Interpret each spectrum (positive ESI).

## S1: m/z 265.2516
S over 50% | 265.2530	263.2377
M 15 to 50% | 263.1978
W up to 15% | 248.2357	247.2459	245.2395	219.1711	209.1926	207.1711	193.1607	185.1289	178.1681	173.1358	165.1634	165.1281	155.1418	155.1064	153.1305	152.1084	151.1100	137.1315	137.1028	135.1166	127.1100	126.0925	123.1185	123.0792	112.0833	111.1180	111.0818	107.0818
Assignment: Tentative composition C18H33O+. Eluted at 9.5 min.

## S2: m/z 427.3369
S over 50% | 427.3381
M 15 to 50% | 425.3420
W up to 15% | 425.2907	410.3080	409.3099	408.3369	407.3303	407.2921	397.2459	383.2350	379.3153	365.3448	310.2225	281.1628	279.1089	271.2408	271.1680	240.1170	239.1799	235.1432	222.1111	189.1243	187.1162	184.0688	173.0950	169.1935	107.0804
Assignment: Neutral losses: HF to 407.3303. Low-mass fragments fit 107.0804 C3H11N2O2+. Formula: undetermined. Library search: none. Eluted at 9.6 min.

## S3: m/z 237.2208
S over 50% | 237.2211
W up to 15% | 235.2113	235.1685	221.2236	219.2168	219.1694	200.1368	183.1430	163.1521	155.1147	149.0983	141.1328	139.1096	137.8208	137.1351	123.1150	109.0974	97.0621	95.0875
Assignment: Ion formula C16H29O+; adduct and structure open. A better scan would help confirm this. Eluted at 9.6 min.

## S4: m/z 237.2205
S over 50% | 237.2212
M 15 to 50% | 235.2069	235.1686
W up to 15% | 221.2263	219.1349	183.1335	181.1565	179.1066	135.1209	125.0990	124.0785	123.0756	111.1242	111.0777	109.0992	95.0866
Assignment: C16H29O+; most likely C16H28O as [M+H]+. No structure assigned. Eluted at 9.7 min.

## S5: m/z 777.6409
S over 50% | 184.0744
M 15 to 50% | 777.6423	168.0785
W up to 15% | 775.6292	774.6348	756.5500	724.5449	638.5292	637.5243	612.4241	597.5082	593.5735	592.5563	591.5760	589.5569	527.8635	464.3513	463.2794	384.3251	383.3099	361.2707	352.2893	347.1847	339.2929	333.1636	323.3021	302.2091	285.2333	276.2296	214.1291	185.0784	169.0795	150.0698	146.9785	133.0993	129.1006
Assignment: Likely the lipid SM 38:0;O3 (C43H89N2O7P, [M+H]+). A better scan would help confirm this. Eluted at 9.7 min.
Peak formulas, by exact mass: 168.0785: C5H15NO3P+; 184.0744: C5H15NO4P+; 384.3251: C26H42NO+; 464.3513: C24H51NO5P+; 637.5243: C34H74N2O6P+; 777.6423: precursor

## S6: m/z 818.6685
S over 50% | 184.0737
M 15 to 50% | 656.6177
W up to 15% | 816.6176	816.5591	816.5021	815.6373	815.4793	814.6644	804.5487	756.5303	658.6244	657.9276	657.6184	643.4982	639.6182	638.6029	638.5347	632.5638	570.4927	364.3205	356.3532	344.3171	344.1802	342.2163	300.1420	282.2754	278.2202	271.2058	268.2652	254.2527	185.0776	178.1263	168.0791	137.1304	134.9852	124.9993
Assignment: A weak lead: PC 38:0, C46H92NO8P, [M+H]+. A better scan would help confirm this. Eluted at 9.8 min.
Peak formulas, by exact mass: 124.9993: C2H6O4P+; 134.9852: C3H4O4P+; 168.0791: C5H15NO3P+; 184.0737: C5H15NO4P+; 268.2652: C17H34NO+; 271.2058: C19H27O+; 344.3171: C20H42NO3+; 356.3532: C22H46NO2+; 364.3205: C23H42NO2+; 656.6177: C40H82NO5+; 658.6244: C40H85NO3P+

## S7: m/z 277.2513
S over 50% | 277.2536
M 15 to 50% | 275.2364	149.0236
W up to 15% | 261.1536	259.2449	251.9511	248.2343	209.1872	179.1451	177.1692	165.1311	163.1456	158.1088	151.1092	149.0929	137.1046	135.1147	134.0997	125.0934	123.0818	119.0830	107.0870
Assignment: Tentative composition C19H33O+. Eluted at 9.8 min.

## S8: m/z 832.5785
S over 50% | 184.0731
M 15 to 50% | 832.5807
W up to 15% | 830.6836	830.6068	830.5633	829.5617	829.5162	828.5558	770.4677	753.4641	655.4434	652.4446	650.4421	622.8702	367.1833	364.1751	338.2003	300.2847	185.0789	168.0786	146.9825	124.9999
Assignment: C48H83NO8P+; most likely C48H82NO8P as [M+H]+. No structure assigned. Likely class: Glycerophospholipids. A better scan would help confirm this. Eluted at 9.9 min.
Peak formulas, by exact mass: 124.9999: C2H6O4P+; 184.0731: C5H15NO4P+; 832.5807: precursor

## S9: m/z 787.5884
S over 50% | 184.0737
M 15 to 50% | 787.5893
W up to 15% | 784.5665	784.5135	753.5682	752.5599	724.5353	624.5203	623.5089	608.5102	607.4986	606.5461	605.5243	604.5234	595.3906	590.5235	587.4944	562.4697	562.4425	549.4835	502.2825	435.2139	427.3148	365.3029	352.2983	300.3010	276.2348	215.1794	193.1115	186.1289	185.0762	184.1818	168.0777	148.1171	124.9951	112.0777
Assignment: Tentative composition C43H84N2O8P+. A better scan would help confirm this. Eluted at 9.9 min.
Peak formulas, by exact mass: 168.0777: C5H15NO3P+; 184.0737: C5H15NO4P+; 186.1289: C13H16N+; 215.1794: C16H23+; 276.2348: C18H30NO+; 435.2139: C20H36O8P+; 587.4944: C33H68N2O4P+; 606.5461: C38H72NO4+; 752.5599: C43H79NO7P+; 787.5893: precursor

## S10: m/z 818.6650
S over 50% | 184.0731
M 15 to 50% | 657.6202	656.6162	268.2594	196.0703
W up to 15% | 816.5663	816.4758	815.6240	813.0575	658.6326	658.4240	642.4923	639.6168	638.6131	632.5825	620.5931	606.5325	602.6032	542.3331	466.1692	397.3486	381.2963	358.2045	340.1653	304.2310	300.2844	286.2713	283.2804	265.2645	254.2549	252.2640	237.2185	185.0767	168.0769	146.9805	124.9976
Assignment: Likely the lipid PC 38:0 (C46H92NO8P, [M+H]+). Eluted at 9.9 min.
Peak formulas, by exact mass: 184.0731: C5H15NO4P+; 397.3486: C28H45O+; 657.6202: C44H81O3+

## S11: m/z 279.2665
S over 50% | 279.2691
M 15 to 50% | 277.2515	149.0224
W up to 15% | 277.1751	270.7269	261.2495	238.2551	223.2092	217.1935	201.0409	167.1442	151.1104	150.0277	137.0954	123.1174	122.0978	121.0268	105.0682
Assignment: Tentative composition C19H35O+. A better scan would help confirm this. Eluted at 9.9 min.

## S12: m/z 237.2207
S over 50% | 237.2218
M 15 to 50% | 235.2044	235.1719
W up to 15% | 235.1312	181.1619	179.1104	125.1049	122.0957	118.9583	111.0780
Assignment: Tentative composition C16H29O+. A better scan would help confirm this. Eluted at 10.0 min.

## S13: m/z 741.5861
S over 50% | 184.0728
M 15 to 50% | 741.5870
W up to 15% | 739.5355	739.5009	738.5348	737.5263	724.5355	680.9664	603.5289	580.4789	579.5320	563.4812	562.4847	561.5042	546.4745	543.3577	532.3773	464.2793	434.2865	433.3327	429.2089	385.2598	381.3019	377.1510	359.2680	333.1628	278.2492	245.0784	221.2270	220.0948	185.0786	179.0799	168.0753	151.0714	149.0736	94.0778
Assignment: Tentative composition C42H82N2O6P+. A better scan would help confirm this. Eluted at 10.1 min.
Peak formulas, by exact mass: 184.0728: C5H15NO4P+; 221.2270: C16H29+; 278.2492: C18H32NO+; 359.2680: C22H35N2O2+; 532.3773: C28H55NO6P+; 543.3577: C28H52N2O6P+; 741.5870: precursor

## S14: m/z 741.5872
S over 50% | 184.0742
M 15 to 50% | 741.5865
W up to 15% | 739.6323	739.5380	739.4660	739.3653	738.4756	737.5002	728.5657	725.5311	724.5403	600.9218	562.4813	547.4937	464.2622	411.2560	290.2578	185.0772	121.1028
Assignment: Tentative composition C42H82N2O6P+. Eluted at 10.1 min.
Peak formulas, by exact mass: 184.0742: C5H15NO4P+; 741.5865: precursor

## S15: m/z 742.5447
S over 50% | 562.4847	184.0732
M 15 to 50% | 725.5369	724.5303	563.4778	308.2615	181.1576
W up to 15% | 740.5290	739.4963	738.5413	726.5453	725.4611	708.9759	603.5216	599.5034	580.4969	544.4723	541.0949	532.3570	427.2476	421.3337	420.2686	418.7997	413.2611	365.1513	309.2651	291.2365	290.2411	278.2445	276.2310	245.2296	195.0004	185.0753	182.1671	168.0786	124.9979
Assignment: Neutral losses: C6H10O5 to 580.4969, C6H12O6 to 562.4847. Formula candidates: C39H77NNaO10+ 0.50. Top candidate: [M+Na]+ of C39H77NO10. If C39H77NNaO10+: peaks explained: 724.5303 C39H75NNaO9+, 603.5216 C35H71O7+, 562.4847 C33H65NNaO4+, 544.4723 C33H63NNaO3+, 308.2615 C19H34NO2+, 278.2445 C16H33NNaO+. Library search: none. Eluted at 10.1 min.

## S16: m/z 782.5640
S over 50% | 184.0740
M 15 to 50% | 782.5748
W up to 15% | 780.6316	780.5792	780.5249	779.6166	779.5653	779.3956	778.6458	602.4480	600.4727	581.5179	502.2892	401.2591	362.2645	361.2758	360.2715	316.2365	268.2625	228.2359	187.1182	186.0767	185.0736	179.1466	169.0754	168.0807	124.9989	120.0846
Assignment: C44H81NO8P+; most likely C44H80NO8P as [M+H]+. No structure assigned. Likely class: Glycerophospholipids. Eluted at 10.2 min.
Peak formulas, by exact mass: 124.9989: C2H6O4P+; 168.0807: C12H10N+; 184.0740: C5H15NO4P+; 268.2625: C17H34NO+; 360.2715: C26H34N+; 361.2758: C23H37O3+; 600.4727: C34H67NO5P+; 782.5748: precursor

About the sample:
Organism: Tunicata
Instrument: Bruker Maxis qTOF
Preparation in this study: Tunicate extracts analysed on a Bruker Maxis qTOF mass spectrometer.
Sample metadata: setting: South Africa marine collection; material: tunicate extract; method: Bruker Maxis qTOF
Title: South African Tunicate Collection
Tags: Tunicates
MassIVE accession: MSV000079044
